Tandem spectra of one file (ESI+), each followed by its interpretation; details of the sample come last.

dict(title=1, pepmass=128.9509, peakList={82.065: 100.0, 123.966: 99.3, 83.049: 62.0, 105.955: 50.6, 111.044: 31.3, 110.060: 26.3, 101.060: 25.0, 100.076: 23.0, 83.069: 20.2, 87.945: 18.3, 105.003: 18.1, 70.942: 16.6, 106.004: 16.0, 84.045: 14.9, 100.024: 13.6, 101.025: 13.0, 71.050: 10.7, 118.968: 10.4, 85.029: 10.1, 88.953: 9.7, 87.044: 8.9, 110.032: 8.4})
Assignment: No confident formula. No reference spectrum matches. Observed at 2.1 min.

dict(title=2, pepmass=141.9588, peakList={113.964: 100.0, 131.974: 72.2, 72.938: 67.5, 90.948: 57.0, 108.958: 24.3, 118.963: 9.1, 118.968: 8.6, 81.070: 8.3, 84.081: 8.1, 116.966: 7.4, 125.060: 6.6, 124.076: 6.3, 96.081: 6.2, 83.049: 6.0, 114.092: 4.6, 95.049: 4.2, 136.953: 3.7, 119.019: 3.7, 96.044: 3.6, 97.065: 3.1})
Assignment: Likely inorganic or metal-containing ion. (p = 0.80). Observed at 2.0 min.

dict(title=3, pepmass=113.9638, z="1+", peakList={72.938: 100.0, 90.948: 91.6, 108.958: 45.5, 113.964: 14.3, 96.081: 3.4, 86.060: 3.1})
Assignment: Likely iron adduct ion: FeC2H4NO+. (p = 0.97). Observed at 2.1 min.

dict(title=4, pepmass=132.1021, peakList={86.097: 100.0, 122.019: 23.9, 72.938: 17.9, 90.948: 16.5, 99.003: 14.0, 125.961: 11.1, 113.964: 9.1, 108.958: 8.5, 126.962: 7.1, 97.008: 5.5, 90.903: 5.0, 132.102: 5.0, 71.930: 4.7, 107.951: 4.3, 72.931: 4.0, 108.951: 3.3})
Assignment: [M+H]+ of C6H13NO2; a weak lead is Leucine, CC(C)CC(N)C(=O)O or something close to it. Likely class: Carboxylic acids and derivatives. (p = 0.66). Observed at 2.0 min.
Fragment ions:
- 132.102 = C6H14NO2+ (precursor)
- 86.097 = C5H12N+ (CH2O2 lost)
Ranked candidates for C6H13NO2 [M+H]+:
- Leucine, CC(C)CC(N)C(=O)O 0.66
- Isoleucine, CCC(C)C(N)C(=O)O 0.06
- not listed 0.28

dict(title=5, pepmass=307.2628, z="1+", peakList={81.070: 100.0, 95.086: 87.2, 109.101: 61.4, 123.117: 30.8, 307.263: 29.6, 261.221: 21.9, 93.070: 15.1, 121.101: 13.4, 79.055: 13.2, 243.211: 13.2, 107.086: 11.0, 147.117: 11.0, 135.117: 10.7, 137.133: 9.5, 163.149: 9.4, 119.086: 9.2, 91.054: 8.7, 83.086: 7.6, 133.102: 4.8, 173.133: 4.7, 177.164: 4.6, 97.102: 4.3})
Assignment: Ion C20H35O2+, likely [M+H]+ of C20H34O2; structure open. (p = 0.97). Observed at 2.0 min.
Fragment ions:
- 307.263 = C20H35O2+ (precursor)
- 261.221 = C18H29O+ (C2H6O lost)
- 243.211 = C18H27+ (C2H8O2 lost)
- 177.164 = C13H21+
- 163.149 = C12H19+
- 147.117 = C11H15+
- 137.133 = C10H17+
- 135.117 = C10H15+
- 133.102 = C10H13+
- 123.117 = C9H15+
- 121.101 = C9H13+
- 119.086 = C9H11+
- 109.101 = C8H13+
- 107.086 = C8H11+
- 97.102 = C7H13+
- 95.086 = C7H11+
- 93.070 = C7H9+
- 91.054 = C7H7+
- 83.086 = C6H11+
- 81.070 = C6H9+
- 79.055 = C6H7+

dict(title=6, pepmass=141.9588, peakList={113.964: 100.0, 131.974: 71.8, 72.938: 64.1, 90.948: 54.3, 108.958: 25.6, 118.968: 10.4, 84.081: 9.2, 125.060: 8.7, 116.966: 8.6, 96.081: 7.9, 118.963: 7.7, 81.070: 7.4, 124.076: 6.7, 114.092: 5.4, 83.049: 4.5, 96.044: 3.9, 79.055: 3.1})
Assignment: Likely inorganic or metal-containing ion. (p = 0.80). Observed at 2.1 min.

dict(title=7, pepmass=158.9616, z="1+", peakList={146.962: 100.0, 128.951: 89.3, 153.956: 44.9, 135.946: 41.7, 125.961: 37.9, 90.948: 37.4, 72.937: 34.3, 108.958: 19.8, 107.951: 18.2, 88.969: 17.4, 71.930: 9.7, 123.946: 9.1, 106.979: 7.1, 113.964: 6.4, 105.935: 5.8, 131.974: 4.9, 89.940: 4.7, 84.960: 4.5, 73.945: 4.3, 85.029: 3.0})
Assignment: Likely inorganic or metal-containing ion. (p = 0.80). Observed at 2.1 min.

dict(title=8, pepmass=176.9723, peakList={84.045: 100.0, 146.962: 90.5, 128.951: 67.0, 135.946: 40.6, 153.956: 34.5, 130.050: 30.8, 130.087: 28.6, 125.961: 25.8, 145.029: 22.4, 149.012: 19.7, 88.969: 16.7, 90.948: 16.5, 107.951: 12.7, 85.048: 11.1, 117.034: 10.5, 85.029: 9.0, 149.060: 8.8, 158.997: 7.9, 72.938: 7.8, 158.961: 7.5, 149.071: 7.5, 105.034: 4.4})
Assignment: Likely iron adduct ion: FeC3H7NO4+. (p = 0.88). Observed at 2.1 min.

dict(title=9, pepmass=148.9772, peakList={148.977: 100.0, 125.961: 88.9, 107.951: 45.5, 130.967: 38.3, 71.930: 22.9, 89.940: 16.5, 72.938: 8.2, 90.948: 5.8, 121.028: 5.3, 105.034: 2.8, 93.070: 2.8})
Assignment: Likely iron adduct ion: FeC2H7NO3+. (p = 0.97). Observed at 2.1 min.

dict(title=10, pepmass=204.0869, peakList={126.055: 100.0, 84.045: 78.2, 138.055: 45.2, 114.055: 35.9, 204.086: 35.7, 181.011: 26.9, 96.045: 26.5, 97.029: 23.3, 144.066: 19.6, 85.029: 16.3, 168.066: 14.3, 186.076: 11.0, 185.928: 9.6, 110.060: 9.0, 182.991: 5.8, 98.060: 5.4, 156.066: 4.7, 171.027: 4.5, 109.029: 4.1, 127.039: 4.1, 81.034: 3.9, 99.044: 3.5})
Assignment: [M+H-H2O]+ of C8H15NO6; probably N-acetylglucosamine, CC(=O)NC1C(O)OC(CO)C(O)C1O or a near isomer. (p = 0.75). Observed at 2.1 min.
Fragment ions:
- 204.086 = C8H14NO5+ (precursor)
- 186.076 = C8H12NO4+ (H2O lost)
- 168.066 = C8H10NO3+ (2 H2O lost)
- 156.066 = C7H10NO3+ (CH4O2 lost)
- 144.066 = C6H10NO3+ (C2H4O2 lost)
- 138.055 = C7H8NO2+ (CH6O3 lost)
- 127.039 = C6H7O3+ (C2H7NO2 lost)
- 126.055 = C6H8NO2+ (C2H6O3 lost)
- 114.055 = C5H8NO2+ (C3H6O3 lost)
- 110.060 = C6H8NO+ (C2H6O4 lost)
- 109.029 = C6H5O2+ (C2H9NO3 lost)
- 98.060 = C5H8NO+
- 97.029 = C5H5O2+
- 96.045 = C5H6NO+
- 85.029 = C4H5O2+
- 84.045 = C4H6NO+
Ranked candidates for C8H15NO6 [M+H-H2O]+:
- N-acetylglucosamine, CC(=O)NC1C(O)OC(CO)C(O)C1O 0.44
- N-Acetyl-D-Mannosamine, CC(=O)NC(C=O)C(O)C(O)C(O)CO 0.05
- not listed 0.51

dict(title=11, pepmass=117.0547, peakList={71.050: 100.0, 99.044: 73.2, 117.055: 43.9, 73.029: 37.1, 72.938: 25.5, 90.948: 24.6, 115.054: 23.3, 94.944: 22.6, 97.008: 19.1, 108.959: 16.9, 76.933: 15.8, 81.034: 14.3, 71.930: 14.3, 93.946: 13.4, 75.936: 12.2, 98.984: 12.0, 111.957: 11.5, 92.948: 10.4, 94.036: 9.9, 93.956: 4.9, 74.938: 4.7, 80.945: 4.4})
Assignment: Ion C5H9O3+, likely [M+H]+ of C5H8O3; structure open. (p = 0.73). Observed at 2.1 min.
Fragment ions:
- 117.055 = C5H9O3+ (precursor)
- 99.044 = C5H7O2+ (H2O lost)
- 81.034 = C5H5O+ (2 H2O lost)
- 73.029 = C3H5O2+ (C2H4O lost)
- 71.050 = C4H7O+ (CH2O2 lost)

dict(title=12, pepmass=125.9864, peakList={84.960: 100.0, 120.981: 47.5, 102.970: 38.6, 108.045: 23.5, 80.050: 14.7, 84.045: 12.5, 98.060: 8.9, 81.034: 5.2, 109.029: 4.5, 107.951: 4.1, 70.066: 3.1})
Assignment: Likely calcium adduct ion: CaC3H4NO2+. (p = 0.65). Observed at 2.1 min.

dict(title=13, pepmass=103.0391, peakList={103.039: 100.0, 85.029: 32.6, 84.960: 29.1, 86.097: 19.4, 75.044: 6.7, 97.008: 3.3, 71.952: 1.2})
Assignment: Losses from the precursor: H2O to 85.029, CO to 75.044. Small ions: 85.029 C4H5O2+, 75.044 C3H7O2+. No confident formula. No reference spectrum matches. Observed at 2.0 min.

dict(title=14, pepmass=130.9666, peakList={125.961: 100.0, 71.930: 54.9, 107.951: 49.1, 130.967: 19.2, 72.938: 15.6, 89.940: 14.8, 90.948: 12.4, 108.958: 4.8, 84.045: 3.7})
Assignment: Likely inorganic or metal-containing ion. (p = 0.80). Observed at 2.0 min.

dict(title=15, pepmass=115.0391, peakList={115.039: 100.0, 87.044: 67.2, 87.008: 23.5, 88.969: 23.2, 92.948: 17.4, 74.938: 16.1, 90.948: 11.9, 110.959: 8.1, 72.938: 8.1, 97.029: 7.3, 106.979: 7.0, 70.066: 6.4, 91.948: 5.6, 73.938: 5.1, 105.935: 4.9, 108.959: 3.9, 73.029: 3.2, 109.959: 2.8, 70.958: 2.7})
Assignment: Ion C5H7O3+, likely [M+H]+ of C5H6O3; structure open. (p = 0.86). Observed at 2.0 min.
Fragment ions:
- 115.039 = C5H7O3+ (precursor)
- 97.029 = C5H5O2+ (H2O lost)
- 87.044 = C4H7O2+ (CO lost)
- 87.008 = C3H3O3+ (C2H4 lost)
- 73.029 = C3H5O2+ (C2H2O lost)
Ranked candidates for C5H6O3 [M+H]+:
- 4-hydroxy-2,3-dihydropyran-6-one, O=C1C=C(O)CCO1 0.12
- 2,3-dihydro-1,4-dioxepin-5-one, O=C1C=COCCO1 0.06
- CC1=C(O)C(=O)CO1 0.05
- not listed 0.77

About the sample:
Study organism: Solanum lycopersicum
Instrument: Q Exactive
Preparation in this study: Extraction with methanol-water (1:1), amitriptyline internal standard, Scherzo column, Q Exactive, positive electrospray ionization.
Material: soil
Extract: methanol-water (1:1)
Method: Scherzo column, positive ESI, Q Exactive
Title: Tomato Endophyte Positive Mode
Tags: Tomato, Endophyte
